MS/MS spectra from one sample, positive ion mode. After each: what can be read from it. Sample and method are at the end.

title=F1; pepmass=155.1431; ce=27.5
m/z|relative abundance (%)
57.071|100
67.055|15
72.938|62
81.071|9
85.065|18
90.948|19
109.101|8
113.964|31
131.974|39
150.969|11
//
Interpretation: Ion C10H19O+, likely [M+H]+ of C10H18O; structure open. Much of the strong signal is not assigned to this ion.

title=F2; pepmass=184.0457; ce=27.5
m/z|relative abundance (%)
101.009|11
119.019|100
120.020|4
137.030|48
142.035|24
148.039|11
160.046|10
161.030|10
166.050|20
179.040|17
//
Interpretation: Reads as magnesium adduct ion (MgC6H10NO4+).

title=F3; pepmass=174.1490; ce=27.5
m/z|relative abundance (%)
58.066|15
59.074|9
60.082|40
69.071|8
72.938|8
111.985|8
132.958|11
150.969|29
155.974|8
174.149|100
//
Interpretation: Best ion formula, uncertain: C9H20NO2+. The call may need more than this one scan.

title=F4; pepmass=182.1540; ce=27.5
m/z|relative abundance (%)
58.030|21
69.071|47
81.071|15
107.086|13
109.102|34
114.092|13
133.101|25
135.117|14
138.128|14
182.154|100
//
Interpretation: Ion C11H20NO+, likely [M+H]+ of C11H19NO; structure open.
Annotated peaks: 58.030 C2H4NO+; 69.071 C5H9+; 81.071 C6H9+; 107.086 C8H11+; 109.102 C8H13+; 114.092 C6H12NO+; 133.101 C10H13+; 135.117 C10H15+; 138.128 C9H16N+; 182.154 C11H20NO+ precursor

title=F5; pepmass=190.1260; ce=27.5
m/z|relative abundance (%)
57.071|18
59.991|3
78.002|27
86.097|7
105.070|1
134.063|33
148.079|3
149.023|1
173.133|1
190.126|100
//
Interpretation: Ion C9H20NOS+, likely [M+H]+ of C9H19NOS; structure open.
Annotated peaks: 57.071 C4H9+; 59.991 CH2NS+; 78.002 CH4NOS+; 86.097 C5H12N+; 134.063 C5H12NOS+; 148.079 C6H14NOS+; 190.126 C9H20NOS+ precursor

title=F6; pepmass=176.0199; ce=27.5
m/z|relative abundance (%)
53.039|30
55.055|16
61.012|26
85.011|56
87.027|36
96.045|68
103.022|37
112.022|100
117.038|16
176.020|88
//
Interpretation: [M+H]+ of C6H9NOS2; best candidate, uncertain: 1-Methylsulfinylbutenyl isothiocyante, C[S+]([O-])C=CCCN=C=S.
Chance of each structure for C6H9NOS2 [M+H]+: 1-Methylsulfinylbutenyl isothiocyante, C[S+]([O-])C=CCCN=C=S 0.66; none of these 0.34
Annotated peaks: 53.039 C4H5+; 55.055 C4H7+; 61.012 C2H5S+; 85.011 C4H5S+; 87.027 C4H7S+; 96.045 C5H6NO+; 103.022 C4H7OS+; 112.022 C5H6NS+; 117.038 C5H9OS+; 176.020 C6H10NOS2+ precursor

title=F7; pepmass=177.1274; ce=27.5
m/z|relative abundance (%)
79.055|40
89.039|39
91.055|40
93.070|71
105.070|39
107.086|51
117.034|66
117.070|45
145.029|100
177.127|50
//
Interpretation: The ion is C12H17O+.
Annotated peaks: 79.055 C6H7+; 89.039 C7H5+; 91.055 C7H7+; 93.070 C7H9+; 105.070 C8H9+; 107.086 C8H11+; 117.070 C9H9+; 177.127 C12H17O+ precursor

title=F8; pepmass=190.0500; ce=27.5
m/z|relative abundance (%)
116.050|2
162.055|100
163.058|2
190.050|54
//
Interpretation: [M+H]+ of C10H7NO3; best candidate, uncertain: Kynurenic acid, O=C(O)c1cc(=O)c2ccccc2[nH]1.
Chance of each structure for C10H7NO3 [M+H]+: Kynurenic acid, O=C(O)c1cc(=O)c2ccccc2[nH]1 0.65; 8-hydroxy-2-quinolinecarboxylic acid, O=C(O)c1ccc2cccc(O)c2n1 0.05; none of these 0.30
Annotated peaks: 162.055 C9H8NO2+; 190.050 C10H8NO3+ precursor

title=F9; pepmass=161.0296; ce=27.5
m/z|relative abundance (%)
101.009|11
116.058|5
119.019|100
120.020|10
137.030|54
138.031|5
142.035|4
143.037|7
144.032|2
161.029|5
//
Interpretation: Reads as magnesium adduct ion (MgC4H9O5+).

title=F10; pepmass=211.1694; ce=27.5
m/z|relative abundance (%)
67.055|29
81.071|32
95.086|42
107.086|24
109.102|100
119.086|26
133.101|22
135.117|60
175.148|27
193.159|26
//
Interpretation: Ion C13H23O2+, likely [M+H]+ of C13H22O2; structure open.
Annotated peaks: 67.055 C5H7+; 81.071 C6H9+; 95.086 C7H11+; 107.086 C8H11+; 109.102 C8H13+; 133.101 C10H13+; 135.117 C10H15+; 175.148 C13H19+; 193.159 C13H21O+

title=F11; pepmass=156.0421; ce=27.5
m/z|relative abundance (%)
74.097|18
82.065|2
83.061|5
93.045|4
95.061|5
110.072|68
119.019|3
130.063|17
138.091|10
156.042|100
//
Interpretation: Best ion formula, uncertain: C3H11NO4P+. The call may need more than this one scan. Much of the strong signal is not assigned to this ion.

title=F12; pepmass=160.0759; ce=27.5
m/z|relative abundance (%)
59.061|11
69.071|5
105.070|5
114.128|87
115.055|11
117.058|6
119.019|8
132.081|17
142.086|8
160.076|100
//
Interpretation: Best ion formula, uncertain: C10H10NO+.

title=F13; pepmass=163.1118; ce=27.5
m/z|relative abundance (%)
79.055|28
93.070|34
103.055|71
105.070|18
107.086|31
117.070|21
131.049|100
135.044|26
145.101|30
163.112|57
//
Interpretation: The ion is C11H15O+.
Chance of each structure for C11H16O2 [M+H-H2O]+: Dihydroactinidiolide, CC1(C)CCCC2(C)OC(=O)C=C12 0.04; 3-hydroxy-3,7-dimethyl-2,3a,4,7a-tetrahydro-1H-inden-5-one, CC1=CC(=O)CC2C1CCC2(C)O 0.04; CCC(O)C=CC=CC=CC(C)=O (in silico) 0.03; none of these 0.89
Annotated peaks: 79.055 C6H7+; 93.070 C7H9+; 103.055 C8H7+; 105.070 C8H9+; 107.086 C8H11+; 117.070 C9H9+; 145.101 C11H13+; 163.112 C11H15O+ precursor

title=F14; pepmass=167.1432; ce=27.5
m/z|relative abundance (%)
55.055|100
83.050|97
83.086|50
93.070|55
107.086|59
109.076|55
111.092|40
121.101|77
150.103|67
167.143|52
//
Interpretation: Neutral losses: C2H6O to 121.101. By mass alone: 121.101 C9H13+, 111.092 C6H11N2+, 109.076 C6H9N2+, 107.086 C8H11+, 93.070 C7H9+, 83.086 C6H11+, 83.050 C5H7O+.

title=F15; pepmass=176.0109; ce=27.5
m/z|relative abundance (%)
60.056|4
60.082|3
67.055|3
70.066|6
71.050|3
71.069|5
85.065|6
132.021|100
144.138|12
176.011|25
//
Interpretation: Neutral losses: CO2 to 132.021.

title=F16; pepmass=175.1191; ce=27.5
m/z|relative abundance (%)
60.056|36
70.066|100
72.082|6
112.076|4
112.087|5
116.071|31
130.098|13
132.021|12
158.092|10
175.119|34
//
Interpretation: [M+H]+ of C6H14N4O2; best candidate, uncertain: Arginine, NC(N)=NCCCC(N)C(=O)O. Class: Carboxylic acids and derivatives.
Chance of each structure for C6H14N4O2 [M+H]+: Arginine, NC(N)=NCCCC(N)C(=O)O 0.69; none of these 0.31
Annotated peaks: 70.066 C4H8N+; 72.082 C4H10N+; 112.087 C5H10N3+; 116.071 C5H10NO2+; 130.098 C5H12N3O+; 158.092 C6H12N3O2+; 175.119 C6H15N4O2+ precursor

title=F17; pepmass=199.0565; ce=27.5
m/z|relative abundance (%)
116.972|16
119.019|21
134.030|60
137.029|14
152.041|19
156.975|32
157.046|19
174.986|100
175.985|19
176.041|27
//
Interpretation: Neutral losses: C2H2O to 157.046.

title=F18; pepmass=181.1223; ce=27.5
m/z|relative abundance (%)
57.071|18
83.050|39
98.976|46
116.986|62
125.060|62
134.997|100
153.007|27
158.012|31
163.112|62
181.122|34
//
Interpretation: Ion C11H17O2+, likely [M+H]+ of C11H16O2; structure open. Much of the strong signal is not assigned to this ion.

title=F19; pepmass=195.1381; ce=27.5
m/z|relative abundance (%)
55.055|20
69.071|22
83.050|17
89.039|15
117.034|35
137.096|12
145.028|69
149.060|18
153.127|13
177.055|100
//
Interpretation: The ion is C12H19O2+. Much of the strong signal is not assigned to this ion.

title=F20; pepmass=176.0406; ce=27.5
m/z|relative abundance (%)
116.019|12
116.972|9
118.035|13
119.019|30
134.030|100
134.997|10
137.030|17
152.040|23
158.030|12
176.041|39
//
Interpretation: Neutral losses: H2O to 158.030, C2H2O to 134.030, C2H4O2 to 116.019.

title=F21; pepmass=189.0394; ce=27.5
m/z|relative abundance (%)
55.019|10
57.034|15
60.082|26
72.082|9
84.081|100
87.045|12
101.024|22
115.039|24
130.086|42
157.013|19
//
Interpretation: Neutral losses: CH4O to 157.013, C2H2O3 to 115.039. By mass alone: 115.039 C5H7O3+, 101.024 C4H5O3+, 87.045 C4H7O2+.

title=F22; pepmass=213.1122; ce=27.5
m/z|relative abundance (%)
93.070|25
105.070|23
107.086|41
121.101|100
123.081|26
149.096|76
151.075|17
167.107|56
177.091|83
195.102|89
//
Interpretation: Neutral losses: H2O to 195.102, 2 H2O to 177.091, CH2O2 to 167.107, CH2O2 + H2O to 149.096. By mass alone: 149.096 C10H13O+, 123.081 C8H11O+, 121.101 C9H13+, 107.086 C8H11+, 105.070 C8H9+, 93.070 C7H9+.

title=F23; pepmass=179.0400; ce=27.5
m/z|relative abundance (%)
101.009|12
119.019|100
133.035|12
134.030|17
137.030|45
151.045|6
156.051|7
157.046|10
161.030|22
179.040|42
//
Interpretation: Neutral losses: H2O to 161.030, C2H2O to 137.030, CH2O2 to 133.035, C2H4O2 to 119.019.

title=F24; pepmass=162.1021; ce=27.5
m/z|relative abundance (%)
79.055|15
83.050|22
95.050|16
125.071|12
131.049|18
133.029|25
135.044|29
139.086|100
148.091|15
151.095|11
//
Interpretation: By mass alone: 83.050 C5H7O+, 79.055 C6H7+.

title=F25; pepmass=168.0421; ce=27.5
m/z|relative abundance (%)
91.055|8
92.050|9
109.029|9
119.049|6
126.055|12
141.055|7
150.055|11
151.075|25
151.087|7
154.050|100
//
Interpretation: By mass alone: 109.029 C6H5O2+, 92.050 C6H6N+, 91.055 C7H7+.

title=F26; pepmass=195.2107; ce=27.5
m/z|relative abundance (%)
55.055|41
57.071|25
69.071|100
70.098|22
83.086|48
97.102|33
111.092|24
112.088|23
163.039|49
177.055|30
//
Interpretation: By mass alone: 97.102 C7H13+, 83.086 C6H11+.

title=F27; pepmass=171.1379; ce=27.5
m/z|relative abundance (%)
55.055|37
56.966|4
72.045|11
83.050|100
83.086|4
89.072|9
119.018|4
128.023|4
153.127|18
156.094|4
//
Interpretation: Ion C10H19O2+, likely [M+H]+ of C10H18O2; structure open.
Annotated peaks: 55.055 C4H7+; 83.050 C5H7O+; 83.086 C6H11+; 153.127 C10H17O+

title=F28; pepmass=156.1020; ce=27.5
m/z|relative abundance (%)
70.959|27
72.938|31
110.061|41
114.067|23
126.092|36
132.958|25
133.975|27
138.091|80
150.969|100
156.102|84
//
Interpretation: Best ion formula, uncertain: C8H14NO2+. The call may need more than this one scan.

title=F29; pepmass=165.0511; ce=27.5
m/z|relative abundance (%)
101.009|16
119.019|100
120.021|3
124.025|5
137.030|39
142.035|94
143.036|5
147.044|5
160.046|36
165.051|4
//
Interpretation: Reads as magnesium adduct ion (MgC6H9N2O2+).

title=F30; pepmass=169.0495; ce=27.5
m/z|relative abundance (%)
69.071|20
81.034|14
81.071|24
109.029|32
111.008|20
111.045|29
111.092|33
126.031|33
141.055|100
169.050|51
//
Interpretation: Neutral losses: CO to 141.055, C2H4O2 to 109.029. By mass alone: 141.055 C7H9O3+, 111.045 C6H7O2+, 111.008 C5H3O3+, 109.029 C6H5O2+, 81.071 C6H9+, 81.034 C5H5O+.

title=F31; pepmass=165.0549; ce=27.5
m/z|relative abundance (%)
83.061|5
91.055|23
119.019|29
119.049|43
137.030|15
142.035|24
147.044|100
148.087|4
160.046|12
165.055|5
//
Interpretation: Best ion formula, uncertain: C9H9O3+. The call may need more than this one scan.
Annotated peaks: 91.055 C7H7+; 119.049 C8H7O+; 147.044 C9H7O2+; 165.055 C9H9O3+ precursor

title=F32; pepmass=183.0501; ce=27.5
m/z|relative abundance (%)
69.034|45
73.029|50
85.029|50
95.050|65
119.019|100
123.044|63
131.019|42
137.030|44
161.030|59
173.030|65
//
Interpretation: By mass alone: 73.029 C3H5O2+.

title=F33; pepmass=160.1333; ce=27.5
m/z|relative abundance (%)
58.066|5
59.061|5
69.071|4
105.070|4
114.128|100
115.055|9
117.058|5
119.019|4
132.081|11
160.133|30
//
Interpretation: Best ion formula, uncertain: C8H18NO2+. The call may need more than this one scan.
Annotated peaks: 58.066 C3H8N+; 69.071 C5H9+; 114.128 C7H16N+; 160.133 C8H18NO2+ precursor

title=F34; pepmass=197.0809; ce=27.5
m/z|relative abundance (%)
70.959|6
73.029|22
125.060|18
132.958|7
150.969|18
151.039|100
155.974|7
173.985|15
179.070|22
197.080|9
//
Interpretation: [M+H]+ of C10H12O4; best candidate, uncertain: beta-Hydroxypropiovanillone, COc1cc(C(=O)CCO)ccc1O. Class: Organooxygen compounds.
Chance of each structure for C10H12O4 [M+H]+: beta-Hydroxypropiovanillone, COc1cc(C(=O)CCO)ccc1O 0.62; none of these 0.38
Annotated peaks: 73.029 C3H5O2+; 125.060 C7H9O2+; 151.039 C8H7O3+; 179.070 C10H11O3+; 197.080 C10H13O4+ precursor

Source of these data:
Organism listed for the study: Musa balbisiana
Acquired on: Q Exactive
Project: Reference metabolome of Musa balbisiana, several tissues, redundant spectra removed
